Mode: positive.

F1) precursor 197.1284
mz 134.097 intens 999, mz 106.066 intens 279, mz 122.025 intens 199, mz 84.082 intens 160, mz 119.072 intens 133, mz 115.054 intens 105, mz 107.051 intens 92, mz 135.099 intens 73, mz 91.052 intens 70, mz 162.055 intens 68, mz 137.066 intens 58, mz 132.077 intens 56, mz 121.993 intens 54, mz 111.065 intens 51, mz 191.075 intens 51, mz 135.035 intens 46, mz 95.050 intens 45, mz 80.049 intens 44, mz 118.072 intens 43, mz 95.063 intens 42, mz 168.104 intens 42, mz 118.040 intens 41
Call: Ion formula C10H17N2O2+; adduct and structure open. This scan alone may not settle the call. tR 78 s.
Assigned peaks: 80.049 C5H6N+ (loss of C5H11NO2); 84.082 C5H10N+ (loss of C5H7NO2); 95.050 C6H7O+ (loss of C4H10N2O); 106.066 C7H8N+ (loss of C3H9NO2); 115.054 C9H7+ (loss of CH10N2O2); 119.072 C8H9N+•; 134.097 C9H12N+ (loss of CH5NO2)

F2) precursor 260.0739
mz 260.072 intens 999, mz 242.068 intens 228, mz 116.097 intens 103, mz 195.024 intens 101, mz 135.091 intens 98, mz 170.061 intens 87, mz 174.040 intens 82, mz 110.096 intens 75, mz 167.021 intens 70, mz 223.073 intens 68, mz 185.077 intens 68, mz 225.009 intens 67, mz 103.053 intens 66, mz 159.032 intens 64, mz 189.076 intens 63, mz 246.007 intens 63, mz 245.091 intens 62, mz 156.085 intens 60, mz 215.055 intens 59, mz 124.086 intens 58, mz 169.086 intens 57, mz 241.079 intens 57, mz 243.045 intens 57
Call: Ion formula C14H14NO2S+; adduct and structure open. This scan alone may not settle the call. tR 106 s.

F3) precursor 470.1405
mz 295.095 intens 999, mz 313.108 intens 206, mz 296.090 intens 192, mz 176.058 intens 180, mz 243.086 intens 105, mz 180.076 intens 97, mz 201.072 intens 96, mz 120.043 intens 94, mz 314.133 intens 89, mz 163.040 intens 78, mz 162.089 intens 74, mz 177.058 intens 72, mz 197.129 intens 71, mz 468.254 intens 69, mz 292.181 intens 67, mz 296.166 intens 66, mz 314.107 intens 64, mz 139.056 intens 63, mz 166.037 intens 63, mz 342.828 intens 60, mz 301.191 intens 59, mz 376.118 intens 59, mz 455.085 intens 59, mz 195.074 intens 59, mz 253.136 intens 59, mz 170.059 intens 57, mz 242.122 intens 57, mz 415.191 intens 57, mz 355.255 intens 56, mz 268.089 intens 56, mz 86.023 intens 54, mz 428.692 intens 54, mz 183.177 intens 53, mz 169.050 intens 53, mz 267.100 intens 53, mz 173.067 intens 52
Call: Likely formula C20H19N7O7 ([M+H]+, ion C20H20N7O7+). Class: Carboxylic acids and derivatives. tR 108 s.
Assigned peaks: 86.023 C3H4NO2+; 173.067 C5H9N4O3+; 176.058 C9H8N2O2+•; 180.076 C8H10N3O2+; 243.086 C11H15O6+; 295.095 C14H11N6O2+ (loss of C6H9NO5)
Candidates for C20H19N7O7 [M+H]+, with the chance of each: N=c1nc(O)c2nc(CN(C=O)c3ccc(C(=O)NC(CCC(=O)O)C(=O)O)cc3)cnc2[nH]1, p=30%; CC(=O)N(C(=O)c1ccc(NCc2cnc3nc(N)[nH]c(=O)c3n2)cc1)C(CC(=O)O)C(=O)O, p=5%; Nc1nc2ncc(CNc3ccc(C(=O)NC(CCC(=O)OC=O)C(=O)O)cc3)nc2c(=O)[nH]1, p=5%; Nc1nc2ncc(CNc3ccc(C(=O)N(C=O)C(CCC(=O)O)C(=O)O)cc3)nc2c(=O)[nH]1, p=5%; something else, p=55%

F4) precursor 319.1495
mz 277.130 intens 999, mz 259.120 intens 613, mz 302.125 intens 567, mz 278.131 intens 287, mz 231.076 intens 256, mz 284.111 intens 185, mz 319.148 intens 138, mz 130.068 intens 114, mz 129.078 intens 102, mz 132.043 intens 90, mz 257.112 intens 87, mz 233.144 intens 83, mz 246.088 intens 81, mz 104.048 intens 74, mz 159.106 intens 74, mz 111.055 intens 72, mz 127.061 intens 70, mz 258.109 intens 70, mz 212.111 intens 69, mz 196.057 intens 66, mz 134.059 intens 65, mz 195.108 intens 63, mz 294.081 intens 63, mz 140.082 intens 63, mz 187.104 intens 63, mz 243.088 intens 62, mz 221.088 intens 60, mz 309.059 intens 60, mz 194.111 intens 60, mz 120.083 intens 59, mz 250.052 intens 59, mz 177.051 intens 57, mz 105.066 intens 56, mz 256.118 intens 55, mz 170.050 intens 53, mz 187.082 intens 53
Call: Tentative composition C14H19N6O3+. tR 119 s.
Assigned peaks: 105.066 C3H9N2O2+; 111.055 C5H7N2O+; 127.061 C4H7N4O+ (loss of C10H12N2O2); 129.078 C4H9N4O+ (loss of C10H10N2O2); 140.082 C6H10N3O+ (loss of C8H9N3O2); 177.051 C6H5N6O+ (loss of C8H14O2); 187.082 C6H11N4O3+ (loss of C8H8N2); 231.076 C12H11N2O3+ (loss of C2H8N4); 243.088 C12H11N4O2+ (loss of C2H8N2O); 246.088 C12H12N3O3+ (loss of C2H7N3); 256.118 C13H14N5O+ (loss of CH5NO2); 259.120 C13H15N4O2+ (loss of CH4N2O); 277.130 C13H17N4O3+ (loss of CH2N2); 302.125 C14H16N5O3+ (loss of NH3); 319.148 C14H19N6O3+ (precursor)

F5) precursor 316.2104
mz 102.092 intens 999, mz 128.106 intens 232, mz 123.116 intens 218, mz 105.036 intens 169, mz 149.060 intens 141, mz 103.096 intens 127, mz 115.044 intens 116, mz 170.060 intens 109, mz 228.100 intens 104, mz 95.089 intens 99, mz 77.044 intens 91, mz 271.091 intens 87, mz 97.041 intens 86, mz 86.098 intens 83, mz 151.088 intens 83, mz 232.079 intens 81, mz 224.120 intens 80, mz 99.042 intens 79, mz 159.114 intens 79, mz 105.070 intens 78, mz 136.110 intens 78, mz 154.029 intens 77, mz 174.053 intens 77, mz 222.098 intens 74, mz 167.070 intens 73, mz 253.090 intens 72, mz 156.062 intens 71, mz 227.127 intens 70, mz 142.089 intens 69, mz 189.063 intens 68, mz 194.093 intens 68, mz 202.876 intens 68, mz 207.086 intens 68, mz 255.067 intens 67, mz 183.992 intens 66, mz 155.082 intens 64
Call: Likely formula C16H29NO5 ([M+H]+, ion C16H30NO5+). This scan alone may not settle the call. tR 128 s.
Assigned peaks: 102.092 C5H12NO+; 105.070 C8H9+; 123.116 C9H15+ (loss of C7H15NO5); 149.060 C9H9O2+ (loss of C7H21NO3); 167.070 C9H11O3+ (loss of C7H19NO2); 227.127 C12H19O4+ (loss of C4H11NO); 228.100 C11H16O5+•
Candidates for C16H29NO5 [M+H]+, with the chance of each: COC(=O)CCC(=O)OCCN1C(C)(C)CC(O)CC1(C)C, p=9%; CC1(C)CC(OC(=O)CCCC(=O)O)CC(C)(C)N1CCO (in silico), p=3%; something else, p=88%

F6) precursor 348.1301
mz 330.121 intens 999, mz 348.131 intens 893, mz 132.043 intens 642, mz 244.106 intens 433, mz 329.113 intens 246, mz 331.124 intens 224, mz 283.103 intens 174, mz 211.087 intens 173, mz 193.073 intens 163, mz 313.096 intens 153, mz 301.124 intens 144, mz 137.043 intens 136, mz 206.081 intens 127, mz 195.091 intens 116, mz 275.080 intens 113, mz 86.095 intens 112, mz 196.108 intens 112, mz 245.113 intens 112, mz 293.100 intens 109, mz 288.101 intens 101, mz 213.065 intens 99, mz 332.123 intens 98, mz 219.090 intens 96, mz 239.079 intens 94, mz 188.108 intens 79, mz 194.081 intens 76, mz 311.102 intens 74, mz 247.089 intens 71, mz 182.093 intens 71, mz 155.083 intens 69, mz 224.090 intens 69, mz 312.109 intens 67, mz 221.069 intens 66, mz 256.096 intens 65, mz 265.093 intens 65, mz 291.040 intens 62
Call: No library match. No confident formula. Losses from the precursor: H2O to 330.121. tR 141 s.

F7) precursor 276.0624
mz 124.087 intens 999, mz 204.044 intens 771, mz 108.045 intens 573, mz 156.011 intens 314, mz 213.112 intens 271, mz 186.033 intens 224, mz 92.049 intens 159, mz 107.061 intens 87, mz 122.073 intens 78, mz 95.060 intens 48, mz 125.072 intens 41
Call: Tentative composition C12H10N3O5+. This scan alone may not settle the call. tR 150 s.

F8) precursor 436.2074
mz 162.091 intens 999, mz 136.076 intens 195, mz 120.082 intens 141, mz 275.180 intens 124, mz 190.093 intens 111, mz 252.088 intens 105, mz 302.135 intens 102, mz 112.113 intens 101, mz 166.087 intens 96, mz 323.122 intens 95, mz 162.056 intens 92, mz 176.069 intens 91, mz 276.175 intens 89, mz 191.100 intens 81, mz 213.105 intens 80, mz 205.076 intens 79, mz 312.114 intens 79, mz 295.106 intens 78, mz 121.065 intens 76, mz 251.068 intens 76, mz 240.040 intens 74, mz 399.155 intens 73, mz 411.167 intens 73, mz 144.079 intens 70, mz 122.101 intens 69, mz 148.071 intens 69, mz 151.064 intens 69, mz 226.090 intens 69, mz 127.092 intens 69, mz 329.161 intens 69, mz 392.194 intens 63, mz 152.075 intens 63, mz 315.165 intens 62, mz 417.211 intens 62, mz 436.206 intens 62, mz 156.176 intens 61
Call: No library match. No confident formula. By mass alone: 166.087 C9H12NO2+, 136.076 C8H10NO+, 120.082 C8H10N+, 112.113 C7H14N+. tR 151 s.

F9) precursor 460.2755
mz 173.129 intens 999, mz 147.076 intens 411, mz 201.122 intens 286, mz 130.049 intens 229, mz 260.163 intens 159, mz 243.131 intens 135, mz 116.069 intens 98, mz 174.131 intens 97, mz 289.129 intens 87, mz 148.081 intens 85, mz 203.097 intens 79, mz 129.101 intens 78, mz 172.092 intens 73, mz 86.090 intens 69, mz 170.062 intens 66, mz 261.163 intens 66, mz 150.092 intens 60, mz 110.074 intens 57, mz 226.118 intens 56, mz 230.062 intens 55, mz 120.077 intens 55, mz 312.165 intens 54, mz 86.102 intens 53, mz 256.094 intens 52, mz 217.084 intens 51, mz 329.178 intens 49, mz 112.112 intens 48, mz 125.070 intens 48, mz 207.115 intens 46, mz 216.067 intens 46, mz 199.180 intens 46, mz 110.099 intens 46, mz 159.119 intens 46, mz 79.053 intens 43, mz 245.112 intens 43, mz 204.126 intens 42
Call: Tentative composition C20H38N5O7+. This scan alone may not settle the call. tR 159 s.
Assigned peaks: 79.053 C6H7+; 112.112 C7H14N+; 120.077 C3H10N3O2+; 125.070 C6H9N2O+; 147.076 C5H11N2O3+; 173.129 C8H17N2O2+; 199.180 C11H23N2O+; 216.067 C12H10NO3+; 226.118 C10H16N3O3+; 243.131 C6H19N4O6+; 245.112 C10H17N2O5+; 289.129 C13H21O7+ (loss of C7H17N5)

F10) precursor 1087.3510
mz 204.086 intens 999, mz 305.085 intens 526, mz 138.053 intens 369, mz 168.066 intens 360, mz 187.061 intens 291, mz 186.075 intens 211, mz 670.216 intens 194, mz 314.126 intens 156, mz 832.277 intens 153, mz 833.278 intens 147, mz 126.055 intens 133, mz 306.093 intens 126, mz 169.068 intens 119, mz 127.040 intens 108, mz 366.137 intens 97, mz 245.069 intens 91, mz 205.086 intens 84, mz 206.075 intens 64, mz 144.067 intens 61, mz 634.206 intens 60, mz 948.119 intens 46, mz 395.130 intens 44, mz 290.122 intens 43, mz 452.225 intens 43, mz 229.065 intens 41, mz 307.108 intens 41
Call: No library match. No confident formula. By mass alone: 168.066 C8H10NO3+, 127.040 C6H7O3+, 126.055 C6H8NO2+. tR 161 s.

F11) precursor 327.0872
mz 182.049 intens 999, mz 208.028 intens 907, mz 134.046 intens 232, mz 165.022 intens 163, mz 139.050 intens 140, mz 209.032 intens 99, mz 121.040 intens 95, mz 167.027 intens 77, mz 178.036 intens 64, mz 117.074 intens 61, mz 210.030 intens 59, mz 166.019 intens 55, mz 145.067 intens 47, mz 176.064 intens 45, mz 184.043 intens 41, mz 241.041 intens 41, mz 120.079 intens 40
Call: Likely formula C11H14N6O4S ([M+H]+, ion C11H15N6O4S+). tR 164 s.
Assigned peaks: 121.040 C6H5N2O+; 134.046 C5H4N5+ (loss of C6H11NO4S); 139.050 C6H7N2O2+ (loss of C5H8N4O2S); 145.067 C7H13OS+ (loss of C4H2N6O3); 165.022 C5H9O4S+ (loss of C6H6N6); 166.019 C5H4N5S+ (loss of C6H11NO4); 167.027 C7H7N2OS+ (loss of C4H8N4O3); 178.036 C6H4N5O2+ (loss of C5H11NO2S); 184.043 C8H10NO2S+ (loss of C3H5N5O2); 208.028 C7H6N5OS+ (loss of C4H9NO3)
Candidates for C11H14N6O4S [M+H]+, with the chance of each: CSc1nc(NC(=O)NC(C(=O)O)C(C)O)c2[nH]cnc2n1, p=50%; something else, p=50%

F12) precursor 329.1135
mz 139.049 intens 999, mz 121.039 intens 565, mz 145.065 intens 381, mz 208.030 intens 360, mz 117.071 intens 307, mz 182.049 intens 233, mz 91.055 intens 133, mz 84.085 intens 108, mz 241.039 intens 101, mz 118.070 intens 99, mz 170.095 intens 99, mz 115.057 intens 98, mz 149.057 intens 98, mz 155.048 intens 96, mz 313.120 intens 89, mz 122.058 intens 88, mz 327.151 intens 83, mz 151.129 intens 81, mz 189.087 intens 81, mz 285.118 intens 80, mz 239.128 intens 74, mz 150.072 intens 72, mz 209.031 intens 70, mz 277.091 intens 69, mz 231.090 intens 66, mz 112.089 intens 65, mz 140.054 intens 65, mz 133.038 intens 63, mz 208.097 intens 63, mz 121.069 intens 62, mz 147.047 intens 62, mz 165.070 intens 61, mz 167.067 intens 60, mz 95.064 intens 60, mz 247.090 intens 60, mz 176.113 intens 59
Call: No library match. No confident formula. By mass alone: 139.049 C6H7N2O2+, 117.071 C9H9+, 91.055 C7H7+. tR 166 s.

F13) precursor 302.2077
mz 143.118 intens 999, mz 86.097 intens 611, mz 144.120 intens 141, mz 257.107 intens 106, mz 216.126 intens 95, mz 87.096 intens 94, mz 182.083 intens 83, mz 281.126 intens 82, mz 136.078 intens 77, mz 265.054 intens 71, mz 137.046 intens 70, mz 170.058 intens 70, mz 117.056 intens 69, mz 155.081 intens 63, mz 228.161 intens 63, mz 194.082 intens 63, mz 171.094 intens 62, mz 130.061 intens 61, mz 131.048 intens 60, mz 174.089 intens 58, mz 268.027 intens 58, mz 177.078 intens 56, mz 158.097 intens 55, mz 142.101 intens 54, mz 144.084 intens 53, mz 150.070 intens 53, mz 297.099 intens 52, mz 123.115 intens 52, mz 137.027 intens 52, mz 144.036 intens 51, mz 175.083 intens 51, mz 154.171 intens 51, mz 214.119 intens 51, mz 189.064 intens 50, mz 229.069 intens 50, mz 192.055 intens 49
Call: Likely formula C14H27N3O4 ([M+H]+, ion C14H28N3O4+). tR 174 s.
Assigned peaks: 86.097 C5H12N+; 130.061 C4H8N3O2+ (loss of C10H20O2); 143.118 C7H15N2O+ (loss of C7H13NO3); 155.081 C7H11N2O2+ (loss of C7H17NO2); 158.097 C11H12N+ (loss of C3H16N2O4); 214.119 C9H16N3O3+ (loss of C5H12O)
Candidates for C14H27N3O4 [M+H]+, with the chance of each: Gly-Leu-Ile, CCC(C)C(NC(=O)C(CC(C)C)NC(=O)CN)C(=O)O, p=10%; Gly-Ile-Ile, CCC(C)C(NC(=O)C(NC(=O)CN)C(C)CC)C(=O)O, p=10%; Val-Ala-Ile, CCC(C)C(NC(=O)C(C)NC(=O)C(N)C(C)C)C(=O)O, p=9%; Gly-Ile-Leu, CCC(C)C(NC(=O)CN)C(=O)NC(CC(C)C)C(=O)O, p=7%; Ala-Val-Ile, CCC(C)C(NC(=O)C(NC(=O)C(C)N)C(C)C)C(=O)O, p=6%; something else, p=58%

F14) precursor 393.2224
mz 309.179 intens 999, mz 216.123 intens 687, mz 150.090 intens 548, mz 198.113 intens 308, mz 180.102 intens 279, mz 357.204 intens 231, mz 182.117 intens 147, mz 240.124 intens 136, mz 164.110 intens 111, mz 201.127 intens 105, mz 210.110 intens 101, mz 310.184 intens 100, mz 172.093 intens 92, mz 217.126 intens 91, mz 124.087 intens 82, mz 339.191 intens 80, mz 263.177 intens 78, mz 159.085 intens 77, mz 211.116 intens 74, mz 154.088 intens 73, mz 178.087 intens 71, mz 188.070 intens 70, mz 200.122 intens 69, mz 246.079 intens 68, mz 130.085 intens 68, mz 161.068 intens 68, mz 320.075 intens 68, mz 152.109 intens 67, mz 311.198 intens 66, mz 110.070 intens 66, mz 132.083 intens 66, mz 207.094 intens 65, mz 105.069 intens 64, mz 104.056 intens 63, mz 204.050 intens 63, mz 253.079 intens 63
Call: Tentative composition C17H33N2O8+. This scan alone may not settle the call. tR 174 s.
Assigned peaks: 178.087 C10H12NO2+; 180.102 C10H14NO2+; 182.117 C10H16NO2+; 188.070 C11H10NO2+; 198.113 C10H16NO3+ (loss of C7H17NO5); 201.127 C14H17O+ (loss of C3H16N2O7); 204.050 C7H10NO6+ (loss of C10H23NO2); 216.123 C10H18NO4+ (loss of C7H15NO4); 311.198 C16H27N2O4+ (loss of CH6O4); 339.191 C17H27N2O5+ (loss of 3 H2O); 357.204 C17H29N2O6+ (loss of 2 H2O)

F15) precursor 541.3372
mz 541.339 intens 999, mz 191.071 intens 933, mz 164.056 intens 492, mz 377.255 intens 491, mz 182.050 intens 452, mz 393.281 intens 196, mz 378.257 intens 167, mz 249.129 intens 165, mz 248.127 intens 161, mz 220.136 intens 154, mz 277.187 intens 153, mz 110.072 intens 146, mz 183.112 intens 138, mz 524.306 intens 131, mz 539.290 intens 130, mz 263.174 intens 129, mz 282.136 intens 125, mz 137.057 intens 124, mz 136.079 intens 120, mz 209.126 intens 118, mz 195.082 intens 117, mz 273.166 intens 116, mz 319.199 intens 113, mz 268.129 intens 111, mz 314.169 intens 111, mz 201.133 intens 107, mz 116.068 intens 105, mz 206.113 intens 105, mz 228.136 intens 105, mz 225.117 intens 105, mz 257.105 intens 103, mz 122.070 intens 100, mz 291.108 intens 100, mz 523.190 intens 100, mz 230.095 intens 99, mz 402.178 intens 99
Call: Tentative composition C30H45N4O5+. This scan alone may not settle the call. tR 174 s.
Assigned peaks: 110.072 C5H8N3+; 164.056 C5H10NO5+; 183.112 C9H15N2O2+; 191.071 C11H11O3+; 206.113 C7H16N3O4+; 230.095 C17H12N+; 248.127 C14H18NO3+; 249.129 C18H17O+; 263.174 C15H23N2O2+; 268.129 C12H18N3O4+; 277.187 C11H25N4O4+; 282.136 C17H18N2O2+•; 291.108 C13H15N4O4+; 319.199 C13H27N4O5+; 377.255 C20H33N4O3+ (loss of C10H12O2); 393.281 C27H37O2+ (loss of C3H8N4O3); 541.339 C30H45N4O5+ (precursor)

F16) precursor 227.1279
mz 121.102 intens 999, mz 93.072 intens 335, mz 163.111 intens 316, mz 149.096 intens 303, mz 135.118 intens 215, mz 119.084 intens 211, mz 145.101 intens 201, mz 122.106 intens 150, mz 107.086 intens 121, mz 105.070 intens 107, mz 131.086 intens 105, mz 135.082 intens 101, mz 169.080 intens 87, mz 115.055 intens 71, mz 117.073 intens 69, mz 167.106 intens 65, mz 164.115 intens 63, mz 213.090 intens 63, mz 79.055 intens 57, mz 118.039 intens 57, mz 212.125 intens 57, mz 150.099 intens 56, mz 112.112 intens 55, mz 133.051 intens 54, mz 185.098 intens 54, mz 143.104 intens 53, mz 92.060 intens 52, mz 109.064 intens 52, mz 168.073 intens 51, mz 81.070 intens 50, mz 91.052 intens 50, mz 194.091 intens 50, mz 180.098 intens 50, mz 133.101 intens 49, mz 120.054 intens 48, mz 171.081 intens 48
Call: Likely formula C12H18O4 ([M+H]+, ion C12H19O4+). tR 175 s.
Assigned peaks: 79.055 C6H7+ (loss of C6H12O4); 81.070 C6H9+ (loss of C6H10O4); 105.070 C8H9+ (loss of C4H10O4); 107.086 C8H11+ (loss of C4H8O4); 109.064 C7H9O+ (loss of C5H10O3); 121.102 C9H13+ (loss of C3H6O4); 131.086 C10H11+ (loss of C2H8O4); 133.101 C10H13+ (loss of C2H6O4); 135.118 C10H15+ (loss of C2H4O4); 145.101 C11H13+ (loss of CH6O4); 149.096 C10H13O+ (loss of C2H6O3); 167.106 C10H15O2+ (loss of C2H4O2)
Candidates for C12H18O4 [M+H]+, with the chance of each: 12-hydroxyjasmonic acid, O=C(O)CC1CCC(=O)C1CC=CCCO, p=16%; 5-[4-(5-oxooxolan-2-yl)butyl]oxolan-2-one, O=C1CCC(CCCCC2CCC(=O)O2)O1, p=10%; 3-(2-oxo-1-oxaspiro[4.5]decan-4-yl)propanoic acid, O=C(O)CCC1CC(=O)OC12CCCCC2, p=3%; something else, p=71%

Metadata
Species: Mus musculus
Instrument: impact
Study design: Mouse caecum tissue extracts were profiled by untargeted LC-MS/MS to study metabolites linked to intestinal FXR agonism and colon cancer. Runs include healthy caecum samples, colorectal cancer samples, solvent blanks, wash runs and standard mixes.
This injection: extract: methanol-water (1:1); material: caecum tissue; method: C18 RP-UHPLC, Bruker Maxis Impact, positive ESI; health: healthy
Study: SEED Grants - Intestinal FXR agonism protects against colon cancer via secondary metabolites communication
Tags: SEED Grants, Mouse, GNPS, Metabolomics
